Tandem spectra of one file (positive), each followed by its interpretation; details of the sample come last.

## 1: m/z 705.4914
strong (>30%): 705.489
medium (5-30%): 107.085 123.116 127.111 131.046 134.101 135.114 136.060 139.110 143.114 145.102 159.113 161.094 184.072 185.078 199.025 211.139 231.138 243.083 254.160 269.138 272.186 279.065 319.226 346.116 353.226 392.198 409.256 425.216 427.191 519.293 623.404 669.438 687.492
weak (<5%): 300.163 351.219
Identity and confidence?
Fragments with one fitting formula: 145.102 C11H13+, 123.116 C9H15+. Eluted at 829 s.

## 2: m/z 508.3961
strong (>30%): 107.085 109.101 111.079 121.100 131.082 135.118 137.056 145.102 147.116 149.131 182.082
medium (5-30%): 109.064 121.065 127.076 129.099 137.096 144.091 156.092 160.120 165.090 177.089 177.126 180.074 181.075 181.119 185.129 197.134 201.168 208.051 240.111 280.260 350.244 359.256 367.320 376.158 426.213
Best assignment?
Fragments with one fitting formula: 135.118 C10H15+, 127.076 C7H11O2+, 107.085 C8H11+. Eluted at 811 s.

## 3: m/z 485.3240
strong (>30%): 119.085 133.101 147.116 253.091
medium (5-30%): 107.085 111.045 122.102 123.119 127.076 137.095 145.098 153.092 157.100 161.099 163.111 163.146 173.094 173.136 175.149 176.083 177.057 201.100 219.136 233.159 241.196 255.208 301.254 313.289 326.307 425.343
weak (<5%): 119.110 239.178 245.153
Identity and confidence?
Fragments with one fitting formula: 153.092 C9H13O2+, 127.076 C7H11O2+. Eluted at 825 s.

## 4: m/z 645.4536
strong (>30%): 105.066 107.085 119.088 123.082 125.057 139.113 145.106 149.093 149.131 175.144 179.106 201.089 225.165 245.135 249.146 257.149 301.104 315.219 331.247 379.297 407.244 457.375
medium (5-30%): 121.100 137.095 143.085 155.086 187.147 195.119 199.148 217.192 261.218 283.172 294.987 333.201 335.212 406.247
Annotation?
Fragments with one fitting formula: 155.086 C12H11+, 143.085 C11H11+, 107.085 C8H11+. Eluted at 808 s.

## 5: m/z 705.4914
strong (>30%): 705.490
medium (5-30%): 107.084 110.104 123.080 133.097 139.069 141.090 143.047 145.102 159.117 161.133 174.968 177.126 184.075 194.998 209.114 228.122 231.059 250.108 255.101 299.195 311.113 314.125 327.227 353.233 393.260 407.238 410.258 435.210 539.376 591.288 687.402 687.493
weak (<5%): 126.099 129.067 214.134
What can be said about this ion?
Fragments with one fitting formula: 161.133 C12H17+, 159.117 C12H15+, 145.102 C11H13+. Eluted at 824 s.

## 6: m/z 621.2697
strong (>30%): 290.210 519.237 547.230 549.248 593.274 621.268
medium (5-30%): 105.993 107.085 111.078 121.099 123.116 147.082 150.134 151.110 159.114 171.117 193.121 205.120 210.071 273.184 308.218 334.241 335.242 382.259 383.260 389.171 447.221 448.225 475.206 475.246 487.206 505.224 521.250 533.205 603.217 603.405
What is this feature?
Precursor loses CO to 593.274. Fragments with one fitting formula: 171.117 C13H15+. Eluted at 821 s.

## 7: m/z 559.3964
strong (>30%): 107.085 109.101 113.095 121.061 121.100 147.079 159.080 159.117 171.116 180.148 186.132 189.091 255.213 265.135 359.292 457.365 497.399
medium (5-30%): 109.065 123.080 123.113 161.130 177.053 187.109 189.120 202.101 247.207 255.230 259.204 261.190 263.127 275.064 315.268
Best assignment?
Tentative composition C32H56NaO6+. Another ion of the same compound would help confirm this. (p = 0.74). Eluted at 816 s.
Peak assignments: 315.268 C22H35O+; 255.230 C16H31O2+; 189.091 C12H13O2+; 171.116 C13H15+; 159.117 C12H15+; 159.080 C11H11O+; 147.079 C10H11O+; 123.080 C8H11O+; 121.061 C6H10NaO+; 113.095 C7H13O+; 109.101 C8H13+; 109.065 C7H9O+; 107.085 C8H11+

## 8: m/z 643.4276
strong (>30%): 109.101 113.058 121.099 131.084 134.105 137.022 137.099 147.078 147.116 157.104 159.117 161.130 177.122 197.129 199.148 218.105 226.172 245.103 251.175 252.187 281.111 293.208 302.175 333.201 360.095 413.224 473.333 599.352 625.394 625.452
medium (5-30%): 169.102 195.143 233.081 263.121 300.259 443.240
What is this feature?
Fragments with one fitting formula: 159.117 C12H15+, 109.101 C8H13+. Eluted at 812 s.

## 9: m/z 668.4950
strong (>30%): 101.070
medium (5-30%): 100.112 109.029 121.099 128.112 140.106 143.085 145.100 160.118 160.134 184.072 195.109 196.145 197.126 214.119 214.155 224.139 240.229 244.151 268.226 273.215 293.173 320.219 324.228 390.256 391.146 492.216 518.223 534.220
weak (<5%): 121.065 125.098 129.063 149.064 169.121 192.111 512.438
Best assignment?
Fragments with one fitting formula: 160.134 C8H18NO2+, 143.085 C11H11+, 109.029 C6H5O2+, 101.070 C4H9N2O+, 100.112 C6H14N+. Eluted at 825 s.

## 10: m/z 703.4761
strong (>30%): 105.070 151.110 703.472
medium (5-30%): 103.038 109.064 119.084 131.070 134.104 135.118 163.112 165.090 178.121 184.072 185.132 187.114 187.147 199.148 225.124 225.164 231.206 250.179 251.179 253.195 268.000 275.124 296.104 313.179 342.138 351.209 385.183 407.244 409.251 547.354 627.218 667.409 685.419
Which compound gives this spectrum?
Fragments with one fitting formula: 163.112 C11H15O+, 105.070 C8H9+, 103.038 C4H7O3+. Eluted at 806 s.

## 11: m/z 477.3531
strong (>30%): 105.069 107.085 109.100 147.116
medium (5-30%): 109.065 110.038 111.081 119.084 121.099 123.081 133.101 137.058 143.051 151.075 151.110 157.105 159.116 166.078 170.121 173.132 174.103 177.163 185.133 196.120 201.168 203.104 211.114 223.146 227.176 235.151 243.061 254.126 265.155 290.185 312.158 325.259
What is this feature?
Fragments with one fitting formula: 173.132 C13H17+. Tentative formulas, best first: C24H49N2O7+ (84% of fragment height). Eluted at 808 s.

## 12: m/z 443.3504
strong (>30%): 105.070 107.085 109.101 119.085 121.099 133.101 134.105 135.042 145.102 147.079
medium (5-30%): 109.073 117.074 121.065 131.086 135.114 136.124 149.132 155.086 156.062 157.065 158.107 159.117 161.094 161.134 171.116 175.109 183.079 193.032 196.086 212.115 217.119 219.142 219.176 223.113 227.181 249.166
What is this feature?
Tentative composition C29H47O3+. (p = 0.74). Eluted at 804 s.
Peak assignments: 223.113 C16H15O+; 183.079 C13H11O+; 171.116 C13H15+; 161.094 C11H13O+; 159.117 C12H15+; 157.065 C11H9O+; 155.086 C12H11+; 149.132 C11H17+; 147.079 C10H11O+; 145.102 C11H13+; 131.086 C10H11+; 121.065 C8H9O+; 119.085 C9H11+; 109.101 C8H13+; 107.085 C8H11+; 105.070 C8H9+

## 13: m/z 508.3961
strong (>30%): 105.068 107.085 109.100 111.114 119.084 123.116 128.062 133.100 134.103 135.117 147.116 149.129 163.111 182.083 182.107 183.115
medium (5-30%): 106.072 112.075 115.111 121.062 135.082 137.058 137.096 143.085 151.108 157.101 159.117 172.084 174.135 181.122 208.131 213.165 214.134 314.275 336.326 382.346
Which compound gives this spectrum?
Fragments with one fitting formula: 159.117 C12H15+, 157.101 C12H13+, 147.116 C11H15+, 135.117 C10H15+, 123.116 C9H15+, 107.085 C8H11+. Eluted at 810 s.

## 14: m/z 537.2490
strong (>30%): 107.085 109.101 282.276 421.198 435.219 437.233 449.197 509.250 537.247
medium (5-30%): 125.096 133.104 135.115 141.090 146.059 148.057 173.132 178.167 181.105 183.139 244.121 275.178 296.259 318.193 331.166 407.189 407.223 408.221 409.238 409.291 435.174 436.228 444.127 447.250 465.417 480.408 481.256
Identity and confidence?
Precursor loses CO to 509.250. Fragments with one fitting formula: 173.132 C13H17+, 109.101 C8H13+, 107.085 C8H11+. Eluted at 818 s.

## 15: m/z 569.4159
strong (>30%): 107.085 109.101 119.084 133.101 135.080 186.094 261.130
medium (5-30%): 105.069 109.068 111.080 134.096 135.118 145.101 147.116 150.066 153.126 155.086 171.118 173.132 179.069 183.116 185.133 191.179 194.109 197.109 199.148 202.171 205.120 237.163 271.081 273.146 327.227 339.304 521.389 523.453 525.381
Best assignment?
Fragments with one fitting formula: 173.132 C13H17+, 155.086 C12H11+, 145.101 C11H13+, 109.101 C8H13+, 107.085 C8H11+, 105.069 C8H9+. Eluted at 806 s.

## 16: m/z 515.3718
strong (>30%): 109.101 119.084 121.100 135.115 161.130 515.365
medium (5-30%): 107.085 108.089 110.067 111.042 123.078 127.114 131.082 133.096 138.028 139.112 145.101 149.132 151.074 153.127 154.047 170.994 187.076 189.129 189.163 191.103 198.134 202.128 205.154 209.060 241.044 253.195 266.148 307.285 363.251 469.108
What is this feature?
Fragments with one fitting formula: 145.101 C11H13+, 138.028 C5H4N3O2+, 109.101 C8H13+. Eluted at 822 s.

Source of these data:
Organism or sample type: Oldenlandia diffusa
Instrument: 6545 Q-TOF LC/MS
Study design: Herbal medicine extract of Oldenlandia diffusa (BHSSC) was prepared with 50% ethanol and profiled by LC-Q-TOF in positive ion mode. Five replicate data-dependent acquisition runs are provided with no comparison groups.
Preparation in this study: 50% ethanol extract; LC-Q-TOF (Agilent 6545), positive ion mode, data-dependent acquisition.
Extract: 50% ethanol
Material: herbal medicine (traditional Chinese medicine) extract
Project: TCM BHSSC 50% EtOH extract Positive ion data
Keywords: TCM, 50% EtOH extract
MassIVE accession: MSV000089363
